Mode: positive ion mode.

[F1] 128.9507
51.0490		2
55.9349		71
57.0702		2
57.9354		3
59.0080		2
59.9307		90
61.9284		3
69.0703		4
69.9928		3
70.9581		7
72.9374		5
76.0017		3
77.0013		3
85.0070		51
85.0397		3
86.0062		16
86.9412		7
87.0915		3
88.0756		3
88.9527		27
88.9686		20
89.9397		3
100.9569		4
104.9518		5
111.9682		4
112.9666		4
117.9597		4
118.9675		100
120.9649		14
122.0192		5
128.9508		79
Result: Reads as inorganic or metal-containing ion. RT 6.6 min.

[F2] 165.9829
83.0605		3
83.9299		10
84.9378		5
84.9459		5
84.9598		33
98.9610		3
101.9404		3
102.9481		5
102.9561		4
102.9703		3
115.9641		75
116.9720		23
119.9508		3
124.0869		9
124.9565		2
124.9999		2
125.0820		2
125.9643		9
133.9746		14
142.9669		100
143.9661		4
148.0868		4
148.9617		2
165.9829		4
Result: Reads as inorganic or metal-containing ion. RT 6.6 min.

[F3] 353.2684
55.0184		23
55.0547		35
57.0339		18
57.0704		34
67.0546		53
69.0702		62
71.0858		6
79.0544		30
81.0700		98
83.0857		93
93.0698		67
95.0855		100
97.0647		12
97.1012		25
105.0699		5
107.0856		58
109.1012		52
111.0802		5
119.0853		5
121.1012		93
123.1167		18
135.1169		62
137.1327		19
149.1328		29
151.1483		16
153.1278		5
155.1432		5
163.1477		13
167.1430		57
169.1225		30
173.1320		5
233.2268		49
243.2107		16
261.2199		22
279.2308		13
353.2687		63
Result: A weak lead: MG 18:2;O, C21H38O5, [M+H-H2O]+. RT 6.5 min.
Peak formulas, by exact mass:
  353.2687 C21H37O4+ precursor
  279.2308 C18H31O2+ (C3H6O2 lost)
  243.2107 C18H27+
  233.2268 C17H29+
  173.1320 C13H17+
  169.1225 C10H17O2+
  167.1430 C11H19O+
  163.1477 C12H19+
  155.1432 C10H19O+
  153.1278 C10H17O+
  151.1483 C11H19+
  149.1328 C11H17+
  137.1327 C10H17+
  135.1169 C10H15+
  123.1167 C9H15+
  121.1012 C9H13+
  119.0853 C9H11+
  111.0802 C7H11O+
  109.1012 C8H13+
  107.0856 C8H11+
  105.0699 C8H9+
  97.1012 C7H13+
  97.0647 C6H9O+
  95.0855 C7H11+
  93.0698 C7H9+
  83.0857 C6H11+
  81.0700 C6H9+
  79.0544 C6H7+
  71.0858 C5H11+
  69.0702 C5H9+
  67.0546 C5H7+
  57.0704 C4H9+
  57.0339 C3H5O+
  55.0547 C4H7+
  55.0184 C3H3O+

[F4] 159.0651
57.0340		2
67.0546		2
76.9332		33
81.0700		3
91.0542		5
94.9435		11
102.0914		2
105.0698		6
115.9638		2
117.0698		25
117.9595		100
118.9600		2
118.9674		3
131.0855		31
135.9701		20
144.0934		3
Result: Ion formula probably C7H11O4+. This scan alone may not settle the call. Some main peaks are unassigned, so the spectrum may be mixed. RT 6.6 min.

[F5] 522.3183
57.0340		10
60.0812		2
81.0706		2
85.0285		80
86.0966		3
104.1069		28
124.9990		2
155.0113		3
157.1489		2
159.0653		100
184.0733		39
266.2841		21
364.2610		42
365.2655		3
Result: A weak lead: PE O-20:2;O, C25H48NO8P, [M+H]+. RT 6.6 min.
Peak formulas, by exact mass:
  364.2610 C18H39NO4P+
  266.2841 C18H36N+
  184.0733 C5H15NO4P+
  159.0653 C7H11O4+
  104.1069 C5H14NO+
  85.0285 C4H5O2+
  57.0340 C3H5O+

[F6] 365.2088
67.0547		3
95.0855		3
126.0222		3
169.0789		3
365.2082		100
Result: Ion formula probably C22H30NaO3+. RT 6.5 min.
Possible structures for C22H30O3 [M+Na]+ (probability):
  CC12CCC(=O)C=C1CCC1C2CCC2(C)C1CCC21CCC(=O)O1: 11%
  CC1CC2(C)C(CCC23CCC(=O)O3)C2CCC3=C(CCC(=O)C3)C12: 4%
  CC12CCC3C(CC(=O)C45CC4CCC35C)C1CCC21CCC(=O)O1: 3%
  other: 82%
Peak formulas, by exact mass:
  365.2082 C22H30NaO3+ precursor
  95.0855 C7H11+
  67.0547 C5H7+

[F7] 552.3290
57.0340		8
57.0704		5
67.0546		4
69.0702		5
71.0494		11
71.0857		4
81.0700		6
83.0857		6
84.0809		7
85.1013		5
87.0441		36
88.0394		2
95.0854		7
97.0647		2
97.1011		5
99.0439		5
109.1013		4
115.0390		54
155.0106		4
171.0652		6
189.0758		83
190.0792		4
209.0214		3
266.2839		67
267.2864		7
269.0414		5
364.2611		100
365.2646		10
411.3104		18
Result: Ion formula probably C26H51NO9P+. RT 6.5 min.
Peak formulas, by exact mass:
  411.3104 C24H43O5+
  364.2611 C18H39NO4P+
  269.0414 C8H14O8P+
  266.2839 C18H36N+
  189.0758 C8H13O5+
  171.0652 C8H11O4+
  115.0390 C5H7O3+
  109.1013 C8H13+
  99.0439 C5H7O2+
  97.1011 C7H13+
  95.0854 C7H11+
  87.0441 C4H7O2+
  85.1013 C6H13+
  84.0809 C5H10N+
  83.0857 C6H11+
  81.0700 C6H9+
  71.0494 C4H7O+
  69.0702 C5H9+
  67.0546 C5H7+
  57.0704 C4H9+
  57.0340 C3H5O+

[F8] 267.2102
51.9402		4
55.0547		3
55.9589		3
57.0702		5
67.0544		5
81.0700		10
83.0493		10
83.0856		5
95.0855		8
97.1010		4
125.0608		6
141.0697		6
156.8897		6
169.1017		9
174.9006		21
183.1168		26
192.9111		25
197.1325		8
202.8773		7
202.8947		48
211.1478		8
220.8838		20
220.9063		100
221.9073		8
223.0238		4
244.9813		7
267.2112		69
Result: Composition C20H27+; not identified further. This scan alone may not settle the call. Some main peaks are unassigned, so the spectrum may be mixed. RT 6.6 min.

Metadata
Organism: Mus musculus
MS platform: Q Exactive
Preparation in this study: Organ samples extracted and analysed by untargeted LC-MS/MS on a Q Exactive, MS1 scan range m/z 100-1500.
Sex: female
Material: lung
Title: ABX 3D Mouse Plates 22-28
Tags: 3DMouse
MassIVE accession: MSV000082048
